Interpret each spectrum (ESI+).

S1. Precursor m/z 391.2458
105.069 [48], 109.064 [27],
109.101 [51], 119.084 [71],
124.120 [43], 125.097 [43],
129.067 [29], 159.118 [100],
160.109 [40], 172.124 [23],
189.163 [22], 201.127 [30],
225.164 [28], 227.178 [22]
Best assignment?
Tentative composition C21H36NaO5+. Observed at 10.9 min.
Fragment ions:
105.069: C8H9+
109.064: C7H9O+
109.101: C8H13+
125.097: C8H13O+
172.124: C13H16+•
189.163: C14H21+
201.127: C14H17O+

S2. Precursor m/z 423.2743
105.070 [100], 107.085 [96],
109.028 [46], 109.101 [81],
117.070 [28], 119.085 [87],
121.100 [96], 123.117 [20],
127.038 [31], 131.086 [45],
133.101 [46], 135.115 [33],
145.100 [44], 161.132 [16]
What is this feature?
C24H39O6+; most likely C24H38O6 as [M+H]+. No structure assigned. Observed at 10.9 min.
Fragment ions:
105.070: C8H9+
107.085: C8H11+
109.028: C6H5O2+
109.101: C8H13+
117.070: C9H9+
119.085: C9H11+
123.117: C9H15+
127.038: C6H7O3+
145.100: C11H13+
161.132: C12H17+

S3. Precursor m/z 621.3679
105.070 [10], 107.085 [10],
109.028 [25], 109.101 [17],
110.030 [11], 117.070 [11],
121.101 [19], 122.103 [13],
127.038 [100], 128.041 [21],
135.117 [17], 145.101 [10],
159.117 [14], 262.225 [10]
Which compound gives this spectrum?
C30H54NO12+; most likely C30H50O12 as [M+NH4]+. No structure assigned. What was isolated is the M+1 isotope of that ion. Observed at 10.9 min.

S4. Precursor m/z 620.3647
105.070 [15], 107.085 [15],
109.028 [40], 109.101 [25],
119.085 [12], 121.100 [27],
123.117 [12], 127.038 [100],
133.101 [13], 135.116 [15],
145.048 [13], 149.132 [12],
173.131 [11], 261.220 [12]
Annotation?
[M+NH4]+ of C30H50O12; a weak lead is CCC=CCC=CCC=CCCCCCCCC(=O)OCC1OC(CO)(OC2OC(CO)C(O)C(O)C2O)C(O)C1O or something close to it. Observed at 10.9 min.
Fragment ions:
105.070: C8H9+
107.085: C8H11+
109.028: C6H5O2+
109.101: C8H13+
119.085: C9H11+
123.117: C9H15+
127.038: C6H7O3+
135.116: C10H15+
145.048: C6H9O4+
149.132: C11H17+
173.131: C13H17+
261.220: C18H29O+

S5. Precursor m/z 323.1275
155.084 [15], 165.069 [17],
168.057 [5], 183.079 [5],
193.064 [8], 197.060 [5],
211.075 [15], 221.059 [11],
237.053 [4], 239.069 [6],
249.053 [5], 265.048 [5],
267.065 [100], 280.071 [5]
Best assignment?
C20H19O4+; most likely C20H18O4 as [M+H]+. No structure assigned. Observed at 11.0 min.
Fragment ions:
155.084: C12H11+
165.069: C13H9+
183.079: C13H11O+
193.064: C14H9O+
197.060: C13H9O2+
211.075: C14H11O2+
221.059: C15H9O2+
239.069: C15H11O3+ (C5H8O lost)
249.053: C16H9O3+ (C4H10O lost)
265.048: C16H9O4+ (C4H10 lost)
267.065: C16H11O4+ (C4H8 lost)

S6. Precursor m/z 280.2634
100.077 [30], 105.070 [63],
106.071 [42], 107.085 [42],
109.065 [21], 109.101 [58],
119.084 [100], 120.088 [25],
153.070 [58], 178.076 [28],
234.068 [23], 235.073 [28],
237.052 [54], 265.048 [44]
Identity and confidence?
Tentative composition C18H34NO+. Some main peaks are unassigned, so the spectrum may be mixed. Observed at 11.0 min.

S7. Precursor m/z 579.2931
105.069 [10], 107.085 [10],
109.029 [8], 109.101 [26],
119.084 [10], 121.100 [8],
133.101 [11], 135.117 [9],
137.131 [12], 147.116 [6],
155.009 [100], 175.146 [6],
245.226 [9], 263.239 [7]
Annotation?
Likely the lipid LPI 18:2 (C27H49O12P, [M+H-H2O]+). Observed at 11.1 min.
Fragment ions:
105.069: C8H9+
107.085: C8H11+
109.029: C6H5O2+
109.101: C8H13+
135.117: C10H15+
137.131: C10H17+
147.116: C11H15+
155.009: C3H8O5P+
245.226: C18H29+

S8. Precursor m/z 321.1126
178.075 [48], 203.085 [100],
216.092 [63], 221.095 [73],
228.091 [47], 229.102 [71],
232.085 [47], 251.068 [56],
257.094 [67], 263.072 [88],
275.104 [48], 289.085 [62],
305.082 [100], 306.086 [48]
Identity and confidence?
C20H17O4+; most likely C20H16O4 as [M+H]+. No structure assigned. Observed at 11.1 min.
Fragment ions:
203.085: C16H11+
216.092: C17H12+•
221.095: C16H13O+
251.068: C16H11O3+ (C4H6O lost)
257.094: C19H13O+ (CH2O2 + H2O lost)
275.104: C19H15O2+ (CH2O2 lost)
289.085: C19H13O3+ (CH4O lost)

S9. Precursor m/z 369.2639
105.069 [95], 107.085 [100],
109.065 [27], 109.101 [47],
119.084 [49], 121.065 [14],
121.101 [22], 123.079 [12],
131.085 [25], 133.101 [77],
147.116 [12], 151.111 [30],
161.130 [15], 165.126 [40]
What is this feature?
C21H37O5+; most likely C21H36O5 as [M+H]+. No structure assigned. Observed at 11.1 min.
Fragment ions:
105.069: C8H9+
107.085: C8H11+
109.065: C7H9O+
109.101: C8H13+
119.084: C9H11+
121.065: C8H9O+
123.079: C8H11O+
131.085: C10H11+
147.116: C11H15+
151.111: C10H15O+
165.126: C11H17O+

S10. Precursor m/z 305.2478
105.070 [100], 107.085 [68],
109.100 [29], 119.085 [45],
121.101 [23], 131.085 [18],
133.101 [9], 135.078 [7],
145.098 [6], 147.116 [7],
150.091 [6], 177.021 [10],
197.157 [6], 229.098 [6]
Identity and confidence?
Tentative composition C20H33O2+. Observed at 11.1 min.
Fragment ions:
105.070: C8H9+
107.085: C8H11+
109.100: C8H13+
119.085: C9H11+
131.085: C10H11+
147.116: C11H15+

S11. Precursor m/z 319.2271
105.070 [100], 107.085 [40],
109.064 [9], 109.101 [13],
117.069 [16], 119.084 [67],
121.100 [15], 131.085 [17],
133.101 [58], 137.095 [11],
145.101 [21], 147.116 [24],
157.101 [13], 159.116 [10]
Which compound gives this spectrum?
C20H31O3+; most likely C20H30O3 as [M+H]+. No structure assigned. Observed at 11.2 min.
Fragment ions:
105.070: C8H9+
107.085: C8H11+
109.064: C7H9O+
109.101: C8H13+
117.069: C9H9+
119.084: C9H11+
131.085: C10H11+
137.095: C9H13O+
145.101: C11H13+
147.116: C11H15+
157.101: C12H13+
159.116: C12H15+

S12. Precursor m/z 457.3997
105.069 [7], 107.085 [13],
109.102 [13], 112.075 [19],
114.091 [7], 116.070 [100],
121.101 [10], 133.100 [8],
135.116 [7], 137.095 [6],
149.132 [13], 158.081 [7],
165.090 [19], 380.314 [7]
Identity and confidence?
By mass alone: 158.081 C7H12NO3+, 149.132 C11H17+, 135.116 C10H15+, 116.070 C5H10NO2+, 114.091 C6H12NO+, 109.102 C8H13+, 107.085 C8H11+, 105.069 C8H9+. Ranked ion formulas (unconfirmed): C26H53N2O4+, score 0.46. Observed at 11.3 min.

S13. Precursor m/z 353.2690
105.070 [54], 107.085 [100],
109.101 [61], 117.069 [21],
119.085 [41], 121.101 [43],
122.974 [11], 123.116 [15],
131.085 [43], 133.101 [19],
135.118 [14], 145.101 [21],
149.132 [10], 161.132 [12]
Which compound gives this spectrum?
Likely the lipid MG 18:3 (C21H36O4, [M+H]+). Observed at 11.3 min.
Fragment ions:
105.070: C8H9+
107.085: C8H11+
109.101: C8H13+
117.069: C9H9+
119.085: C9H11+
123.116: C9H15+
131.085: C10H11+
145.101: C11H13+
149.132: C11H17+
161.132: C12H17+

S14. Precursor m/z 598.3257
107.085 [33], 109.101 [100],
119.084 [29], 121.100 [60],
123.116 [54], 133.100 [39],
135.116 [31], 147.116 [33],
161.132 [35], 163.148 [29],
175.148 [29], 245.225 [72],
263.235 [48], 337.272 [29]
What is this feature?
Tentatively the lipid SQMG 18:2 (C27H48O11S, [M+NH4]+). Observed at 11.5 min.
Fragment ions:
107.085: C8H11+
109.101: C8H13+
119.084: C9H11+
123.116: C9H15+
135.116: C10H15+
147.116: C11H15+
161.132: C12H17+
163.148: C12H19+
175.148: C13H19+
245.225: C18H29+
263.235: C18H31O+
337.272: C21H37O3+

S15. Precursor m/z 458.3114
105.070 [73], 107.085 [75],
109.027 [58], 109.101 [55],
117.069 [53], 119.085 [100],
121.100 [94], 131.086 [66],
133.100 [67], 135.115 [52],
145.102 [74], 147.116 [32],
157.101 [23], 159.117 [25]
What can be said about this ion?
Tentative composition C24H44NO7+. Observed at 11.5 min.
Fragment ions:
105.070: C8H9+
107.085: C8H11+
109.027: C6H5O2+
109.101: C8H13+
117.069: C9H9+
119.085: C9H11+
131.086: C10H11+
147.116: C11H15+
157.101: C12H13+
159.117: C12H15+

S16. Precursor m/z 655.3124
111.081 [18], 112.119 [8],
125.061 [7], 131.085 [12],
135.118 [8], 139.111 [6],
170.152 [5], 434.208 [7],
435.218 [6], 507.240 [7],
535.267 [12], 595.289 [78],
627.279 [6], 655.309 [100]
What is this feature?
C37H43N4O7+; most likely C37H42N4O7 as [M+H]+. No structure assigned. Class: Tetrapyrroles and derivatives. A better scan would help confirm this. Observed at 11.5 min.
Fragment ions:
131.085: C10H11+
139.111: C9H15O+
595.289: C35H39N4O5+ (C2H4O2 lost)
627.279: C35H39N4O7+ (C2H4 lost)
655.309: precursor

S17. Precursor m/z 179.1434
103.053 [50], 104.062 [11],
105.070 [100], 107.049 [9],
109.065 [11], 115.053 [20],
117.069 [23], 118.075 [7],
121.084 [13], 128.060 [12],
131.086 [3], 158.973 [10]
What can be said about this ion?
C12H19O+; most likely C12H18O as [M+H]+. No structure assigned. Observed at 11.6 min.
Fragment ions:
104.062: C8H8+•
105.070: C8H9+ (C4H10O lost)
107.049: C7H7O+ (C5H12 lost)
109.065: C7H9O+ (C5H10 lost)
117.069: C9H9+ (C3H10O lost)

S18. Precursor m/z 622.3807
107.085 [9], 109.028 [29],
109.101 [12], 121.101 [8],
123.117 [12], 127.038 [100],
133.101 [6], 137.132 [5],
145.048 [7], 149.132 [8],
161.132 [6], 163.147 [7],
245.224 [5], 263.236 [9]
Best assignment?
[M+NH4]+ of C30H52O12; a weak lead is CCCCCC=CCC=CCCCCCCCC(=O)OCC1OC(OC2OC(CO)C(O)C(O)C2O)C(O)C(O)C1O or something close to it. Observed at 11.7 min.
Fragment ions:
107.085: C8H11+
109.028: C6H5O2+
109.101: C8H13+
123.117: C9H15+
127.038: C6H7O3+
137.132: C10H17+
145.048: C6H9O4+
149.132: C11H17+
161.132: C12H17+
163.147: C12H19+
263.236: C18H31O+

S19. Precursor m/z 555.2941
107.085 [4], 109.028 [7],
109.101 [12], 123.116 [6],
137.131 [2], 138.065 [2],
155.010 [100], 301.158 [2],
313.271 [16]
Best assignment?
By mass alone: 123.116 C9H15+, 109.101 C8H13+. Observed at 11.7 min.

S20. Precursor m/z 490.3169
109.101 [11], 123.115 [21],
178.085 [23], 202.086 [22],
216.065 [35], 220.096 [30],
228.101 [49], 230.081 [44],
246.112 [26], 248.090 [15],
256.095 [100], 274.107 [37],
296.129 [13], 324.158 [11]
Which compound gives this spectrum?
[M+H]+ of C28H43NO6; probably Oxysporidinone, CCC(C)CC(C)C=C(C)C1OC(c2c(O)c(C3(O)CCC(=O)CC3O)cn(C)c2=O)CCC1C or a near isomer. Class: Prenol lipids. Observed at 11.7 min.
Fragment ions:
109.101: C8H13+
178.085: C10H12NO2+
202.086: C12H12NO2+
216.065: C12H10NO3+
220.096: C12H14NO3+
228.101: C14H14NO2+
230.081: C13H12NO3+
246.112: C14H16NO3+
248.090: C13H14NO4+
256.095: C15H14NO3+
274.107: C15H16NO4+
324.158: C17H24O6+•
Ranked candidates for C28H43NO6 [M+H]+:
Oxysporidinone, CCC(C)CC(C)C=C(C)C1OC(c2c(O)c(C3(O)CCC(=O)CC3O)cn(C)c2=O)CCC1C 0.45
not listed 0.55

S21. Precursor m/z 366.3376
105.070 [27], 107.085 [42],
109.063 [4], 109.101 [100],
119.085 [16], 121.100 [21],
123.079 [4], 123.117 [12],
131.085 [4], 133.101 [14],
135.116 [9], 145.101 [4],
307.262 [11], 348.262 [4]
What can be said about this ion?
Tentative composition C23H44NO2+. Observed at 11.8 min.
Fragment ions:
105.070: C8H9+
107.085: C8H11+
109.101: C8H13+
119.085: C9H11+
123.079: C8H11O+
123.117: C9H15+
135.116: C10H15+
307.262: C20H35O2+ (C3H9N lost)

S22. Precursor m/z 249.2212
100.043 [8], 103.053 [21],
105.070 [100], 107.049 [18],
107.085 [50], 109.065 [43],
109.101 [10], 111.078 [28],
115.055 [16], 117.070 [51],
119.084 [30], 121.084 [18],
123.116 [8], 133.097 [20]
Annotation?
C17H29O+; most likely C17H28O as [M+H]+. No structure assigned. Observed at 11.8 min.
Fragment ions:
105.070: C8H9+
107.049: C7H7O+
107.085: C8H11+
109.065: C7H9O+
109.101: C8H13+
117.070: C9H9+
123.116: C9H15+
Ranked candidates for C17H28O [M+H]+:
2-[(2E)-deca-2,9-dienyl]-3-[(E)-pent-2-enyl]oxirane, C=CCCCCCC=CCC1OC1CC=CCC 0.12
CC(CCCCCCOC(C)(C)C)=C1C=CC=C1 0.05
not listed 0.83

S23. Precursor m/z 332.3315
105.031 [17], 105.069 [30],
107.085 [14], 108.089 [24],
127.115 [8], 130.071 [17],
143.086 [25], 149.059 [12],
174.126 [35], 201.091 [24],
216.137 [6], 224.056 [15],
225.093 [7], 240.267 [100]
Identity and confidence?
Composition C23H42N+; not identified further. Observed at 12.0 min.

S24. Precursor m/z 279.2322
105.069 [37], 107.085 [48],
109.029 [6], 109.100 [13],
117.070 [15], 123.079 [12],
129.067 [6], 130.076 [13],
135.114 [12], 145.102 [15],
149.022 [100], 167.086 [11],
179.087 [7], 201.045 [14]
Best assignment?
C18H31O2+; most likely C18H30O2 as [M+H]+. No structure assigned. Some main peaks are unassigned, so the spectrum may be mixed. Observed at 12.0 min.

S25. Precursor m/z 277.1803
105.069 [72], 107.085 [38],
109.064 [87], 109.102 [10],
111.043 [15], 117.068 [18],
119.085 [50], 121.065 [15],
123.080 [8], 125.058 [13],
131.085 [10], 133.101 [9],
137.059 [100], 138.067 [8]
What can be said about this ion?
C17H25O3+; most likely C17H24O3 as [M+H]+. No structure assigned. Observed at 12.1 min.
Fragment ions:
105.069: C8H9+
107.085: C8H11+
109.064: C7H9O+
109.102: C8H13+
111.043: C6H7O2+
119.085: C9H11+
121.065: C8H9O+
123.080: C8H11O+
125.058: C7H9O2+
131.085: C10H11+
137.059: C8H9O2+

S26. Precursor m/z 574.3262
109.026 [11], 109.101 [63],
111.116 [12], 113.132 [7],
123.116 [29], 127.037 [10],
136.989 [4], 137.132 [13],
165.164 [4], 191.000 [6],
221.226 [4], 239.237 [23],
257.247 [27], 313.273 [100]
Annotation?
Tentatively the lipid SQMG 16:0 (C25H48O11S, [M+NH4]+). Observed at 12.1 min.
Fragment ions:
109.101: C8H13+
111.116: C8H15+
113.132: C8H17+
123.116: C9H15+
137.132: C10H17+
191.000: C6H7O5S+
239.237: C16H31O+
257.247: C16H33O2+
313.273: C19H37O3+

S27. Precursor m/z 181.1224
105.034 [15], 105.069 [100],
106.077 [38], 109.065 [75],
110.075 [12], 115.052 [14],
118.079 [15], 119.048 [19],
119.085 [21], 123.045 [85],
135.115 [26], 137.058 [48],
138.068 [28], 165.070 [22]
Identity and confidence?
C11H17O2+; most likely C11H16O2 as [M+H]+. No structure assigned. Observed at 12.2 min.
Fragment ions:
105.069: C8H9+ (C3H8O2 lost)
106.077: C8H10+•
109.065: C7H9O+ (C4H8O lost)
119.085: C9H11+ (C2H6O2 lost)
135.115: C10H15+ (CH2O2 lost)
137.058: C8H9O2+ (C3H8 lost)

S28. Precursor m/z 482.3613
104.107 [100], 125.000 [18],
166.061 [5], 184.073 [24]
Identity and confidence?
Likely the lipid LPC O-16:0 (C24H52NO6P, [M+H]+). Observed at 12.2 min.
Fragment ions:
104.107: C5H14NO+
125.000: C2H6O4P+
166.061: C5H13NO3P+
184.073: C5H15NO4P+

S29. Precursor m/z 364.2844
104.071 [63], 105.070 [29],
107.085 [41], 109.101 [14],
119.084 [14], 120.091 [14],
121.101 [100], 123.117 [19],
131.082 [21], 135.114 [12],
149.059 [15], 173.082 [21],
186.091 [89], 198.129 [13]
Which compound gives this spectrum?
C22H38NO3+; most likely C22H37NO3 as [M+H]+. No structure assigned. Observed at 12.2 min.
Fragment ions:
104.071: C4H10NO2+
105.070: C8H9+
107.085: C8H11+
109.101: C8H13+
123.117: C9H15+
149.059: C9H9O2+
173.082: C11H11NO+•
186.091: C12H12NO+

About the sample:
Species: Oldenlandia diffusa
Instrument: 6545 Q-TOF LC/MS
Preparation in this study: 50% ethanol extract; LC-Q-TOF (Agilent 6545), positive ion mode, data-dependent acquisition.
This injection: material: herbal medicine (traditional Chinese medicine) extract; extract: 50% ethanol
Data set: TCM BHSSC 50% EtOH extract Positive ion data
Tags: TCM, 50% EtOH extract
